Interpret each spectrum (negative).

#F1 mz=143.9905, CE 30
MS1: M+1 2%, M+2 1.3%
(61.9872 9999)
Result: Reads as inorganic or metal-containing ion. (p = 0.65). tR 0.0 min.

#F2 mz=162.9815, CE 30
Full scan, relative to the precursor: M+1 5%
(61.9872 8583)
(118.9916 9999) "C2F5-"
(162.9816 451) "C3F5O2- (precursor)"
Result: Tentative composition C3F5O2-. A better scan would help confirm this. (p = 0.85). tR 0.3 min.

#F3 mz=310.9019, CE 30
(274.8808 9999) "C5HCl2O7S-"
(292.8914 5663) "C5H3Cl2O8S-"
Result: Tentative composition C5H5Cl2O9S-. Another ion of the same compound would help confirm this. (p = 0.61). tR 0.4 min.

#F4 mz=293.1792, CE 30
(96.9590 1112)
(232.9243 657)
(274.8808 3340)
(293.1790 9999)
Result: Tentative composition C14H29O4S-. The spectrum may be mixed. tR 0.4 min.

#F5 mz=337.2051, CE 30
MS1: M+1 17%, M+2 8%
(96.9591 348) "HO4S-"
(254.9064 253)
(255.2326 97) "C16H31O2-"
(337.2053 9999) "C16H33O5S- (precursor)"
Result: Tentative composition C16H33O5S-. Another ion of the same compound would help confirm this. (p = 0.88). tR 0.4 min.

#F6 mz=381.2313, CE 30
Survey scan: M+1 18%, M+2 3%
(96.9591 333) "HO4S-"
(172.1336 132)
(381.2314 9999) "C18H37O6S- (precursor)"
Result: Tentative composition C18H37O6S-. (p = 0.79). tR 0.4 min.

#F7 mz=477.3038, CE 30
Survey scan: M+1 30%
(96.9591 1786) "HO4S-"
(98.9548 69)
(477.3042 9999) "C28H45O4S- (precursor)"
Result: C28H45O4S-; most likely C28H46O4S as [M-H]-. No structure assigned. Likely class: Steroids and steroid derivatives. (p = 0.82). tR 0.4 min.
Ranked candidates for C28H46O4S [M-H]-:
- 10% C=C(CCC(C)C1CCC2C3=CCC4CC(OS(=O)(=O)O)CCC4(C)C3CCC21C)C(C)C (in silico)
- 4% C=CC(C)CCCC(C)C1CCC2C3CC=C4CC(OS(=O)(=O)O)CCC4(C)C3CCC12C
- 86% none of these

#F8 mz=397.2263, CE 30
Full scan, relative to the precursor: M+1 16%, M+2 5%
(96.9590 399) "HO4S-"
(254.9065 91)
(314.8734 106)
(378.8653 54)
(397.2263 9999) "C18H37O7S- (precursor)"
Result: Tentative composition C18H37O7S-. A better scan would help confirm this. (p = 0.88). tR 0.5 min.
Ranked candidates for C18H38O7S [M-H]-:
- 19% 2-[2-(2-dodecoxyethoxy)ethoxy]ethyl hydrogen sulfate, CCCCCCCCCCCCOCCOCCOCCOS(=O)(=O)O
- 5% 9,10,18-trihydroxyoctadecan-8-yl hydrogen sulfate, CCCCCCCC(OS(=O)(=O)O)C(O)C(O)CCCCCCCCO
- 3% 1,10,11-trihydroxyoctadecan-9-yl hydrogen sulfate, CCCCCCCC(O)C(O)C(CCCCCCCCO)OS(=O)(=O)O
- 73% none of these

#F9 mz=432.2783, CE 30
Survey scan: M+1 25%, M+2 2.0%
(96.9590 2004) "HO4S-"
(124.0064 308) "C2H6NO3S-"
(432.2785 9999) "C22H42NO5S- (precursor)"
Result: Tentative composition C22H42NO5S-. (p = 0.77). tR 0.5 min.

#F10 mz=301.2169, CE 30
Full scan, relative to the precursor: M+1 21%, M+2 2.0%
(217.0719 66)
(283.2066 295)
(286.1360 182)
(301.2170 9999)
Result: Ion formula C20H29O2-; adduct and structure open. A better scan would help confirm this. tR 0.5 min.

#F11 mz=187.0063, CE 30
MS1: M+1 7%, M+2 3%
(79.9562 1576)
(80.9641 559) "HO3S-"
(107.0491 4199) "C7H7O-"
(187.0063 9999) "C7H7O4S- (precursor)"
Result: Likely p-Cresol sulfate, Cc1ccc(OS(=O)(=O)O)cc1 (C7H8O4S, [M-H]-). Likely class: Organic sulfuric acids and derivatives. (p = 0.74). tR 0.5 min.
Ranked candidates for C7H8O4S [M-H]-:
- 74% p-Cresol sulfate, Cc1ccc(OS(=O)(=O)O)cc1
- 5% o-cresol sulfate, Cc1ccccc1OS(=O)(=O)O
- 21% none of these

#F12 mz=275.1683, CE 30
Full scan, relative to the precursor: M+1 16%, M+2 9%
(79.9563 3408)
(80.9641 321) "HO3S-"
(275.1685 9999) "C14H27O3S- (precursor)"
Result: Tentatively tetradec-1-ene-1-sulfonic acid, CCCCCCCCCCCCC=CS(=O)(=O)O or a related isomer (C14H28O3S, [M-H]-). A better scan would help confirm this. (p = 0.51). tR 0.5 min.
Ranked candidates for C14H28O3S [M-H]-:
- 40% tetradec-1-ene-1-sulfonic acid, CCCCCCCCCCCCC=CS(=O)(=O)O
- 60% none of these

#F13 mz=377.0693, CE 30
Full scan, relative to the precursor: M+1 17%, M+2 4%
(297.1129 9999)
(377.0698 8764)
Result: Ion formula C18H17O7S-; adduct and structure open. A better scan would help confirm this. tR 0.5 min.

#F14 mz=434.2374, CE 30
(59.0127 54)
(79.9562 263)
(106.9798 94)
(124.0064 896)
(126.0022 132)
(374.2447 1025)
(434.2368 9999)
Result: Ranked ion formulas (unconfirmed): C24H36NO4S- (score 0.40, explains 89%). The spectrum may be mixed. tR 0.5 min.

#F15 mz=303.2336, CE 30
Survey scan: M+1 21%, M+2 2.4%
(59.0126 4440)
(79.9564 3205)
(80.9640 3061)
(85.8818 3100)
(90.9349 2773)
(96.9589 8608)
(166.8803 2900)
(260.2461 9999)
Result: Ion formula C20H31O2-; adduct and structure open. A better scan would help confirm this. Much of the strong signal is not assigned to this ion. tR 0.5 min.

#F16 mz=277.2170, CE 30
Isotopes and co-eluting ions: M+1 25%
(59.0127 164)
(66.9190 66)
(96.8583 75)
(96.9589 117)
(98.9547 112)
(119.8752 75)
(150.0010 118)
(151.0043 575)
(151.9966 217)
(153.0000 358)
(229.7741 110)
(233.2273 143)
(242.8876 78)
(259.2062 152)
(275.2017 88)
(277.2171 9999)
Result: Ion formula C18H29O2-; adduct and structure open. tR 0.6 min.

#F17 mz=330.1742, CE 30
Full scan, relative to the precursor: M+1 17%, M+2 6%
(79.9562 81)
(106.9797 61) "C2H3O3S-"
(124.0063 252) "C2H6NO3S-"
(330.1742 9999) "C16H28NO4S- (precursor)"
Result: A weak lead: FA 14:2 amide of taurine, C16H29NO4S, [M-H]-. (p = 0.71). tR 0.6 min.

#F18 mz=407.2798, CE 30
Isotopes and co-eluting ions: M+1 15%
(59.0127 1108) "C2H3O2-"
(68.9947 128)
(80.9641 80)
(112.9846 434)
(127.0501 52)
(145.0610 61)
(405.2643 64)
(407.2802 9999) "C24H39O5- (precursor)"
Result: Tentative composition C24H39O5-. A better scan would help confirm this. (p = 0.86). tR 0.6 min.

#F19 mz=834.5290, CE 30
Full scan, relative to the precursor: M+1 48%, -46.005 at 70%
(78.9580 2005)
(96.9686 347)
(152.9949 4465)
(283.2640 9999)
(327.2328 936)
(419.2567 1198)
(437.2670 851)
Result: Ion formula C46H77NO10P-; adduct and structure open. tR 0.6 min.

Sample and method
Source: Mus musculus
Instrument: Thermo Q Exactive HF-X Orbitrap
Extract: acetonitrile/methanol/water 4/4/2
Material: Liver
Method: HILIC negative mode
Treatment: fasting 18 h
Genotype: hepatic Pptc7 knockout
Run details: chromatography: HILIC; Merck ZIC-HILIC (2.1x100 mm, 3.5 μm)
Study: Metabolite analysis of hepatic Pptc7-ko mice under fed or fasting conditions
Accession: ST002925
